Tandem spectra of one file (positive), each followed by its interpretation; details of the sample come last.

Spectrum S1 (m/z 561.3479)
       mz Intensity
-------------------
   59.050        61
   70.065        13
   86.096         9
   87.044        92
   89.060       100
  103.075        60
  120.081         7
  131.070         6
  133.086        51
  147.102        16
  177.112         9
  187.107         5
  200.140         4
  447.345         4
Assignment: By mass alone: 147.102 C7H15O3+, 131.070 C6H11O3+, 120.081 C8H10N+, 103.075 C5H11O2+, 89.060 C4H9O2+, 87.044 C4H7O2+, 86.096 C5H12N+, 70.065 C4H8N+, 59.050 C3H7O+. Often a marker: 89.060 (polyethylene glycol unit); isomers are possible. Ranked ion formulas (unconfirmed): C26H49N4O9+, score 0.11. Observed at 195 s.

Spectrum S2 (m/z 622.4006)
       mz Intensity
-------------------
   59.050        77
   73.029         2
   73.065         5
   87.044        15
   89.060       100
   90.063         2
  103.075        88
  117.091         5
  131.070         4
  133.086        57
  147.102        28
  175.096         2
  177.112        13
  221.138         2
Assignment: [M+NH4]+ of C27H56O14; best candidate, uncertain: COCCOCCOCCOCCOCCOCCOCCOCCOCCOCCOCCOCCOCCO. Likely class: Organooxygen compounds. Observed at 199 s.
Structure candidates for C27H56O14 [M+NH4]+, most likely first: COCCOCCOCCOCCOCCOCCOCCOCCOCCOCCOCCOCCOCCO, p=65%; not listed, p=35%
Peak formulas, by exact mass: m/z 59.050 C3H7O+; m/z 73.065 C4H9O+; m/z 87.044 C4H7O2+; m/z 89.060 C4H9O2+; m/z 103.075 C5H11O2+; m/z 117.091 C6H13O2+; m/z 131.070 C6H11O3+; m/z 147.102 C7H15O3+; m/z 177.112 C8H17O4+

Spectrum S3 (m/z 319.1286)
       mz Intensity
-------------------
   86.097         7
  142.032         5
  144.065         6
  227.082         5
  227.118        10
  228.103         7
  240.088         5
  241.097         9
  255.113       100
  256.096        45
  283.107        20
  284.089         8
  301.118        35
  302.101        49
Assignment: Ion C16H19N2O5+, likely [M+H]+ of C16H18N2O5; structure open. Observed at 195 s.
Structure candidates for C16H18N2O5 [M+H]+, most likely first: C=CC1=C(C)C(=O)NC1=CC1(O)NC(=O)C(CCC(=O)O)=C1C, p=16%; C=CC1=C(C)C(=O)NC1(O)C=C1NC(=O)C(CCC(=O)O)=C1C, p=15%; C=CC1=C(C)C(O)(C=C2NC(=O)C(CCC(=O)O)=C2C)NC1=O, p=12%; C=CC1=C(C)C(=CC2(O)NC(=O)C(CCC(=O)O)=C2C)NC1=O, p=12%; not listed, p=45%
Peak formulas, by exact mass: m/z 144.065 C6H10NO3+; m/z 227.082 C13H11N2O2+ (loss of C3H8O3); m/z 227.118 C14H15N2O+ (loss of C2H4O4); m/z 228.103 C14H14NO2+ (loss of C2H5NO3); m/z 241.097 C14H13N2O2+ (loss of C2H6O3); m/z 255.113 C15H15N2O2+ (loss of CH2O2 + H2O); m/z 256.096 C15H14NO3+ (loss of CH5NO2); m/z 283.107 C16H15N2O3+ (loss of 2 H2O); m/z 301.118 C16H17N2O4+ (loss of H2O)

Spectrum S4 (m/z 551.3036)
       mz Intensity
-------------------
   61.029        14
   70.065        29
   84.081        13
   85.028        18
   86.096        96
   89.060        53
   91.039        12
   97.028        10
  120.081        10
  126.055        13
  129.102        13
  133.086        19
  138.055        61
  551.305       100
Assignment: By mass alone: 138.055 C7H8NO2+, 129.102 C6H13N2O+, 126.055 C6H8NO2+, 120.081 C8H10N+, 97.028 C5H5O2+, 91.039 C3H7O3+, 89.060 C4H9O2+, 86.096 C5H12N+, 85.028 C4H5O2+, 84.081 C5H10N+, 70.065 C4H8N+, 61.029 C2H5O2+. Often a marker: 89.060 (polyethylene glycol unit), 86.096 (leucine or isoleucine immonium), 70.065 (proline immonium); isomers are possible. Observed at 199 s.

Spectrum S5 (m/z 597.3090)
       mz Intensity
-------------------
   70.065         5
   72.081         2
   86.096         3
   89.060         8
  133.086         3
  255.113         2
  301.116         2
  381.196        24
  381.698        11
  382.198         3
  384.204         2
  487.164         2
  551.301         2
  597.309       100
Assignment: By mass alone: 89.060 C4H9O2+, 86.096 C5H12N+, 72.081 C4H10N+, 70.065 C4H8N+. Often a marker: 89.060 (polyethylene glycol unit), 70.065 (proline immonium); isomers are possible. Observed at 196 s.

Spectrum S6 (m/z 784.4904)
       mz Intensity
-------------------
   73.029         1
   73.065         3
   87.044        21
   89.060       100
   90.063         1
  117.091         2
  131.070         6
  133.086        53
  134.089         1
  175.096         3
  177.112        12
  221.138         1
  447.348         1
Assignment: [M+NH4]+ of C34H70O18, probably HO-PEG17-OH, OCCOCCOCCOCCOCCOCCOCCOCCOCCOCCOCCOCCOCCOCCOCCOCCOCCO. Likely class: Organooxygen compounds. Observed at 200 s.
Structure candidates for C34H70O18 [M+NH4]+, most likely first: HO-PEG17-OH, OCCOCCOCCOCCOCCOCCOCCOCCOCCOCCOCCOCCOCCOCCOCCOCCOCCO, p=87%; not listed, p=13%
Peak formulas, by exact mass: m/z 87.044 C4H7O2+; m/z 89.060 C4H9O2+; m/z 131.070 C6H11O3+; m/z 177.112 C8H17O4+

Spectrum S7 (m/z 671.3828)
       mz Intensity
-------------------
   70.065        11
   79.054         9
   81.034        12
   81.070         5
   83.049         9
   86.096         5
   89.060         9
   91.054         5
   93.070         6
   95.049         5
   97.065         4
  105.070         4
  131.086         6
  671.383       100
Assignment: By mass alone: 131.086 C10H11+, 105.070 C8H9+, 97.065 C6H9O+, 95.049 C6H7O+, 93.070 C7H9+, 91.054 C7H7+, 89.060 C4H9O2+, 86.096 C5H12N+, 83.049 C5H7O+, 81.070 C6H9+, 81.034 C5H5O+, 79.054 C6H7+, 70.065 C4H8N+. Often a marker: 91.054 (benzyl or tropylium), 89.060 (polyethylene glycol unit), 86.096 (leucine or isoleucine immonium); isomers are possible. Observed at 204 s.

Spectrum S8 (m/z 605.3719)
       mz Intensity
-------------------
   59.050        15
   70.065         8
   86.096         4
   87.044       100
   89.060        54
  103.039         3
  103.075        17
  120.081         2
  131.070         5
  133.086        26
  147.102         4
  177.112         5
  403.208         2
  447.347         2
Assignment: Tentative composition C27H57O14+. Likely class: Organooxygen compounds. Observed at 200 s.
Peak formulas, by exact mass: m/z 59.050 C3H7O+; m/z 87.044 C4H7O2+; m/z 89.060 C4H9O2+; m/z 103.075 C5H11O2+; m/z 131.070 C6H11O3+; m/z 147.102 C7H15O3+; m/z 177.112 C8H17O4+

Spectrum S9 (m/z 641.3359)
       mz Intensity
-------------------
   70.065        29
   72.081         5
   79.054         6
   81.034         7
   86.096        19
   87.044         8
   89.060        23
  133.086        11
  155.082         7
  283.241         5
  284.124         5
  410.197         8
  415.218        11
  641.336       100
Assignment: By mass alone: 155.082 C7H11N2O2+, 89.060 C4H9O2+, 87.044 C4H7O2+, 86.096 C5H12N+, 81.034 C5H5O+, 79.054 C6H7+, 72.081 C4H10N+, 70.065 C4H8N+. Often a marker: 89.060 (polyethylene glycol unit), 86.096 (leucine or isoleucine immonium), 70.065 (proline immonium); isomers are possible. Observed at 201 s.

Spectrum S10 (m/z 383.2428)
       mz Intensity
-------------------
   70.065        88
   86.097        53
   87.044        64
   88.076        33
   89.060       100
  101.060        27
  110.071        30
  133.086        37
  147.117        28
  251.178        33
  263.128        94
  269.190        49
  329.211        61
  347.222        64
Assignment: Mass differences fit 2 H2O to 347.222, 3 H2O to 329.211. By mass alone: 147.117 C11H15+, 110.071 C5H8N3+, 101.060 C5H9O2+, 89.060 C4H9O2+, 88.076 C4H10NO+, 87.044 C4H7O2+, 86.097 C5H12N+, 70.065 C4H8N+. Often a marker: 110.071 (histidine immonium), 89.060 (polyethylene glycol unit), 86.097 (leucine or isoleucine immonium); isomers are possible. Observed at 191 s.

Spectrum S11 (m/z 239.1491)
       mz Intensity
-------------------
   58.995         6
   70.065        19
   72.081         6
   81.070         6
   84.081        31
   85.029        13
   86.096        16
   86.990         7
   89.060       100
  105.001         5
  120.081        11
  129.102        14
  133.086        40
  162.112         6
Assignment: By mass alone: 162.112 C7H16NO3+, 129.102 C6H13N2O+, 120.081 C8H10N+, 89.060 C4H9O2+, 86.096 C5H12N+, 84.081 C5H10N+, 72.081 C4H10N+, 70.065 C4H8N+. Often a marker: 89.060 (polyethylene glycol unit), 86.096 (leucine or isoleucine immonium), 84.081 (lysine or pipecolate immonium); isomers are possible. Observed at 200 s.

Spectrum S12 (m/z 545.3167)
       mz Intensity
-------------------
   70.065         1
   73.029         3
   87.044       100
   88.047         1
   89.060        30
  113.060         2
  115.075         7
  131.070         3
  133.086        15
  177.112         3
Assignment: Tentative composition C24H49O13+. Observed at 197 s.
Peak formulas, by exact mass: m/z 87.044 C4H7O2+; m/z 89.060 C4H9O2+; m/z 115.075 C6H11O2+

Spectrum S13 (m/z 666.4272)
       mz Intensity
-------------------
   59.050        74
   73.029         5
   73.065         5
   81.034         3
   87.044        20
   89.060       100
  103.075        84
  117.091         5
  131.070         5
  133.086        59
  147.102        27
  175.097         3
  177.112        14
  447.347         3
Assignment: [M+NH4]+ of C29H60O15; best candidate, uncertain: COCCOCCOCCOCCOCCOCCOCCOCCOCCOCCOCCOCCOCCOCCO. Likely class: Organooxygen compounds. Observed at 204 s.
Structure candidates for C29H60O15 [M+NH4]+, most likely first: COCCOCCOCCOCCOCCOCCOCCOCCOCCOCCOCCOCCOCCOCCO, p=70%; not listed, p=30%
Peak formulas, by exact mass: m/z 59.050 C3H7O+; m/z 73.029 C3H5O2+; m/z 73.065 C4H9O+; m/z 87.044 C4H7O2+; m/z 89.060 C4H9O2+; m/z 103.075 C5H11O2+; m/z 117.091 C6H13O2+; m/z 131.070 C6H11O3+; m/z 147.102 C7H15O3+; m/z 177.112 C8H17O4+

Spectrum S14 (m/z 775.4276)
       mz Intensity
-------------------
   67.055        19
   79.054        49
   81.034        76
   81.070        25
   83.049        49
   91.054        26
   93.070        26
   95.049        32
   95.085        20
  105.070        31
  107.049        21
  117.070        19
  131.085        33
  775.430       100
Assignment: By mass alone: 131.085 C10H11+, 117.070 C9H9+, 107.049 C7H7O+, 105.070 C8H9+, 95.085 C7H11+, 95.049 C6H7O+, 93.070 C7H9+, 91.054 C7H7+, 83.049 C5H7O+, 81.070 C6H9+, 81.034 C5H5O+, 79.054 C6H7+, 67.055 C5H7+. Often a marker: 91.054 (benzyl or tropylium); isomers are possible. Observed at 200 s.

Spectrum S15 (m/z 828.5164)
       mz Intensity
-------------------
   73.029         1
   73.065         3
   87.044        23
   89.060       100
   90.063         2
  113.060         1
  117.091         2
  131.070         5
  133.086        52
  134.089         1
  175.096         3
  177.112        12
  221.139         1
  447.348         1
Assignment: [M+NH4]+ of C36H74O19, probably OCCOCCOCCOCCOCCOCCOCCOCCOCCOCCOCCOCCOCCOCCOCCOCCOCCOCCO. Likely class: Organooxygen compounds. Observed at 204 s.
Structure candidates for C36H74O19 [M+NH4]+, most likely first: OCCOCCOCCOCCOCCOCCOCCOCCOCCOCCOCCOCCOCCOCCOCCOCCOCCOCCO, p=70%; not listed, p=30%
Peak formulas, by exact mass: m/z 87.044 C4H7O2+; m/z 89.060 C4H9O2+; m/z 131.070 C6H11O3+; m/z 177.112 C8H17O4+

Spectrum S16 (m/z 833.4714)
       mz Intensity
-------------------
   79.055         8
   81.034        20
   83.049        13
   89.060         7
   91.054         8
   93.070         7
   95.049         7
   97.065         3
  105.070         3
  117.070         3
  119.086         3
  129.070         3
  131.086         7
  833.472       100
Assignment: [M+Na]+ of C36H74O19; best candidate, uncertain: OCCOCCOCCOCCOCCOCCOCCOCCOCCOCCOCCOCCOCCOCCOCCOCCOCCOCCO. Likely class: Organooxygen compounds. This ion alone may not settle the call. Observed at 203 s.
Peak formulas, by exact mass: m/z 79.055 C6H7+; m/z 81.034 C5H5O+; m/z 83.049 C5H7O+; m/z 89.060 C4H9O2+; m/z 91.054 C7H7+; m/z 93.070 C7H9+; m/z 95.049 C6H7O+; m/z 97.065 C6H9O+; m/z 105.070 C8H9+; m/z 117.070 C9H9+; m/z 119.086 C9H11+; m/z 129.070 C10H9+; m/z 131.086 C10H11+; m/z 833.472 C36H74NaO19+ (precursor)

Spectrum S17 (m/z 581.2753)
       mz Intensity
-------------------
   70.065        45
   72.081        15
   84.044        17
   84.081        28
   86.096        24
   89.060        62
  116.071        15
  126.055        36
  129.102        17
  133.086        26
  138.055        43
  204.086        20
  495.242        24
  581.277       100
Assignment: By mass alone: 138.055 C7H8NO2+, 129.102 C6H13N2O+, 126.055 C6H8NO2+, 116.071 C5H10NO2+, 89.060 C4H9O2+, 86.096 C5H12N+, 84.081 C5H10N+, 84.044 C4H6NO+, 72.081 C4H10N+, 70.065 C4H8N+. Often a marker: 89.060 (polyethylene glycol unit), 86.096 (leucine or isoleucine immonium), 84.081 (lysine or pipecolate immonium); isomers are possible. Observed at 200 s.

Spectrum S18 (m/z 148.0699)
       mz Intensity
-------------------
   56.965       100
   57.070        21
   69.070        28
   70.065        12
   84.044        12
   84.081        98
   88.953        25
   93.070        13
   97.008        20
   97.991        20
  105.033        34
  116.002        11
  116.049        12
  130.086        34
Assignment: Not annotated. Observed at 199 s.

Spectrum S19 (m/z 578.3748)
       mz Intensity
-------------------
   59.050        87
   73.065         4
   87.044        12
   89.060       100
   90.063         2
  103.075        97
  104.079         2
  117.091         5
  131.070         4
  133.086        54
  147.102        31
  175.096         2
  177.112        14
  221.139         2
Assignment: [M+NH4]+ of C25H52O13, probably COCCOCCOCCOCCOCCOCCOCCOCCOCCOCCOCCOCCO. Likely class: Organooxygen compounds. Observed at 194 s.
Structure candidates for C25H52O13 [M+NH4]+, most likely first: COCCOCCOCCOCCOCCOCCOCCOCCOCCOCCOCCOCCO, p=73%; not listed, p=27%
Peak formulas, by exact mass: m/z 59.050 C3H7O+; m/z 73.065 C4H9O+; m/z 87.044 C4H7O2+; m/z 89.060 C4H9O2+; m/z 103.075 C5H11O2+; m/z 117.091 C6H13O2+; m/z 147.102 C7H15O3+; m/z 177.112 C8H17O4+

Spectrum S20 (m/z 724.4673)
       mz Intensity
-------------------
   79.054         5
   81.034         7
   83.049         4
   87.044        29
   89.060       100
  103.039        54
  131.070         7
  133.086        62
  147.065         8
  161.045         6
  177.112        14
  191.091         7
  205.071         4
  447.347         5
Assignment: Tentative composition C32H70NO16+. Likely class: Organooxygen compounds. Observed at 193 s.
Peak formulas, by exact mass: m/z 79.054 C6H7+; m/z 81.034 C5H5O+; m/z 83.049 C5H7O+; m/z 87.044 C4H7O2+; m/z 89.060 C4H9O2+; m/z 103.039 C4H7O3+; m/z 131.070 C6H11O3+; m/z 147.065 C6H11O4+; m/z 161.045 C6H9O5+; m/z 177.112 C8H17O4+; m/z 191.091 C8H15O5+; m/z 205.071 C8H13O6+

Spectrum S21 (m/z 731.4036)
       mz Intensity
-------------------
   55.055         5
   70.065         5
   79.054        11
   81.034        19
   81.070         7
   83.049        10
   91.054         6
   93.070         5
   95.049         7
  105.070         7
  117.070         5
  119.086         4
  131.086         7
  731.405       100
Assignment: By mass alone: 131.086 C10H11+, 119.086 C9H11+, 117.070 C9H9+, 105.070 C8H9+, 95.049 C6H7O+, 93.070 C7H9+, 91.054 C7H7+, 83.049 C5H7O+, 81.070 C6H9+, 81.034 C5H5O+, 79.054 C6H7+, 70.065 C4H8N+, 55.055 C4H7+. Often a marker: 91.054 (benzyl or tropylium), 70.065 (proline immonium); isomers are possible. Observed at 195 s.

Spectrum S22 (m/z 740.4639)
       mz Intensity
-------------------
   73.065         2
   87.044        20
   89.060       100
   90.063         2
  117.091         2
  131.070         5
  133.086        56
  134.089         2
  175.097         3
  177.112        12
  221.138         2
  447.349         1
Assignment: [M+NH4]+ of C32H66O17, probably HO-PEG16-OH, OCCOCCOCCOCCOCCOCCOCCOCCOCCOCCOCCOCCOCCOCCOCCOCCO. Likely class: Organooxygen compounds. Observed at 196 s.
Structure candidates for C32H66O17 [M+NH4]+, most likely first: HO-PEG16-OH, OCCOCCOCCOCCOCCOCCOCCOCCOCCOCCOCCOCCOCCOCCOCCOCCO, p=84%; not listed, p=16%
Peak formulas, by exact mass: m/z 87.044 C4H7O2+; m/z 89.060 C4H9O2+; m/z 131.070 C6H11O3+; m/z 177.112 C8H17O4+

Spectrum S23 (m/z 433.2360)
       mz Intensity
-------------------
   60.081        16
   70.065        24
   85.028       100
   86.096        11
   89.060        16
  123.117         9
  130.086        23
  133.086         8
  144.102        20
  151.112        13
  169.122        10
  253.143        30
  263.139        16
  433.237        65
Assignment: Ion C20H37N2O6S+, likely [M+H]+ of C20H36N2O6S; structure open. Observed at 196 s.
Structure candidates for C20H36N2O6S [M+H]+, most likely first: CCCCCC=CC(CC(=O)OC(CC(=O)[O-])C[N+](C)(C)C)SCC(N)C(=O)O (in silico), p=14%; CCCCCC=CC(CC(=O)OC(CCC(=O)[O-])[N+](C)(C)C)SCC(N)C(=O)O (in silico), p=3%; not listed, p=83%
Peak formulas, by exact mass: m/z 60.081 C3H10N+; m/z 70.065 C4H8N+; m/z 85.028 C4H5O2+; m/z 86.096 C5H12N+; m/z 89.060 C4H9O2+; m/z 123.117 C9H15+; m/z 130.086 C6H12NO2+; m/z 144.102 C7H14NO2+; m/z 151.112 C10H15O+; m/z 169.122 C10H17O2+; m/z 253.143 C14H21O4+; m/z 433.237 C20H37N2O6S+ (precursor)

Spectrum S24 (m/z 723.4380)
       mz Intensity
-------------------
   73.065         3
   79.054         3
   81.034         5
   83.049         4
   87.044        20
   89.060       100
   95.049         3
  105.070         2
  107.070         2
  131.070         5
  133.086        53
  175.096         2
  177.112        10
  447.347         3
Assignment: [M+H]+ of C32H66O17, probably HO-PEG16-OH, OCCOCCOCCOCCOCCOCCOCCOCCOCCOCCOCCOCCOCCOCCOCCOCCO. Likely class: Organooxygen compounds. A better scan would help confirm this. Observed at 197 s.
Structure candidates for C32H66O17 [M+H]+, most likely first: HO-PEG16-OH, OCCOCCOCCOCCOCCOCCOCCOCCOCCOCCOCCOCCOCCOCCOCCOCCO, p=85%; not listed, p=15%
Peak formulas, by exact mass: m/z 81.034 C5H5O+; m/z 87.044 C4H7O2+; m/z 89.060 C4H9O2+; m/z 131.070 C6H11O3+; m/z 177.112 C8H17O4+

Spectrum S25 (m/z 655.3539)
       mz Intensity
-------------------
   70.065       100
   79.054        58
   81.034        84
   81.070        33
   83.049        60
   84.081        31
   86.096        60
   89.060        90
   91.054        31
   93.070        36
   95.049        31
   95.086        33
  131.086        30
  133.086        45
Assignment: By mass alone: 131.086 C10H11+, 95.086 C7H11+, 95.049 C6H7O+, 93.070 C7H9+, 91.054 C7H7+, 89.060 C4H9O2+, 86.096 C5H12N+, 84.081 C5H10N+, 83.049 C5H7O+, 81.070 C6H9+, 81.034 C5H5O+, 79.054 C6H7+, 70.065 C4H8N+. Often a marker: 91.054 (benzyl or tropylium), 89.060 (polyethylene glycol unit), 86.096 (leucine or isoleucine immonium); isomers are possible. Observed at 201 s.

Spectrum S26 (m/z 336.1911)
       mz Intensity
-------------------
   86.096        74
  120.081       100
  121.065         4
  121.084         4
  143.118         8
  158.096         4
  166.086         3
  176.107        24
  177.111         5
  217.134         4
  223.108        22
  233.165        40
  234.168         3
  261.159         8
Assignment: Tentatively Leu-Phe-Gly, CC(C)CC(N)C(=O)NC(Cc1ccccc1)C(=O)NCC(=O)O or a related isomer (C17H25N3O4, [M+H]+). Likely class: Polypeptides. Observed at 192 s.
Structure candidates for C17H25N3O4 [M+H]+, most likely first: Leu-Phe-Gly, CC(C)CC(N)C(=O)NC(Cc1ccccc1)C(=O)NCC(=O)O, p=31%; Ile-Phe-Gly, CCC(C)C(N)C(=O)NC(Cc1ccccc1)C(=O)NCC(=O)O, p=7%; not listed, p=62%
Peak formulas, by exact mass: m/z 86.096 C5H12N+; m/z 120.081 C8H10N+; m/z 121.065 C8H9O+; m/z 143.118 C7H15N2O+; m/z 176.107 C11H14NO+; m/z 223.108 C11H15N2O3+; m/z 233.165 C14H21N2O+; m/z 261.159 C15H21N2O2+ (loss of C2H5NO2)

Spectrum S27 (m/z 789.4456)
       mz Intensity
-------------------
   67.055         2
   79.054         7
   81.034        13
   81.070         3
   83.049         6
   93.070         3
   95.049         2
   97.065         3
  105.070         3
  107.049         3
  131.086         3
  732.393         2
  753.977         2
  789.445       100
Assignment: [M+Na]+ of C34H70O18, probably HO-PEG17-OH, OCCOCCOCCOCCOCCOCCOCCOCCOCCOCCOCCOCCOCCOCCOCCOCCOCCO. This ion alone may not settle the call. Observed at 201 s.
Peak formulas, by exact mass: m/z 67.055 C5H7+; m/z 79.054 C6H7+; m/z 81.034 C5H5O+; m/z 81.070 C6H9+; m/z 83.049 C5H7O+; m/z 93.070 C7H9+; m/z 95.049 C6H7O+; m/z 97.065 C6H9O+; m/z 105.070 C8H9+; m/z 107.049 C7H7O+; m/z 131.086 C10H11+; m/z 789.445 C34H70NaO18+ (precursor)

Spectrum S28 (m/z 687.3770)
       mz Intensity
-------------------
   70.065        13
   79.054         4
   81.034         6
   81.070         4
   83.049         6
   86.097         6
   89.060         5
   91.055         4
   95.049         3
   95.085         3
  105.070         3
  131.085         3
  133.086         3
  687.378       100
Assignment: By mass alone: 131.085 C10H11+, 105.070 C8H9+, 95.085 C7H11+, 95.049 C6H7O+, 91.055 C7H7+, 89.060 C4H9O2+, 86.097 C5H12N+, 83.049 C5H7O+, 81.070 C6H9+, 81.034 C5H5O+, 79.054 C6H7+, 70.065 C4H8N+. Often a marker: 91.055 (benzyl or tropylium), 89.060 (polyethylene glycol unit), 86.097 (leucine or isoleucine immonium); isomers are possible. Observed at 191 s.

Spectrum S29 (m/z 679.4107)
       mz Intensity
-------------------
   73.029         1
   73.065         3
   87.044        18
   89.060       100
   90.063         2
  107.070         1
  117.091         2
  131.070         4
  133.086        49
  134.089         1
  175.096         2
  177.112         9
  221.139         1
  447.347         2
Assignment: [M+H]+ of C30H62O16, probably HO-PEG15-OH, OCCOCCOCCOCCOCCOCCOCCOCCOCCOCCOCCOCCOCCOCCOCCO. Likely class: Organooxygen compounds. Observed at 193 s.
Structure candidates for C30H62O16 [M+H]+, most likely first: HO-PEG15-OH, OCCOCCOCCOCCOCCOCCOCCOCCOCCOCCOCCOCCOCCOCCOCCO, p=86%; not listed, p=14%
Peak formulas, by exact mass: m/z 87.044 C4H7O2+; m/z 89.060 C4H9O2+; m/z 131.070 C6H11O3+; m/z 177.112 C8H17O4+

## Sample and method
Sample origin: Homo sapiens
MS platform: Q Exactive
Study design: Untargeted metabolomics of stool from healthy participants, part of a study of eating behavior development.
Method: C18 RP-UHPLC, Q Exactive, positive mode
Material: stool
Extract: ethanol-water (9:1)
Clinical group: healthy
Project: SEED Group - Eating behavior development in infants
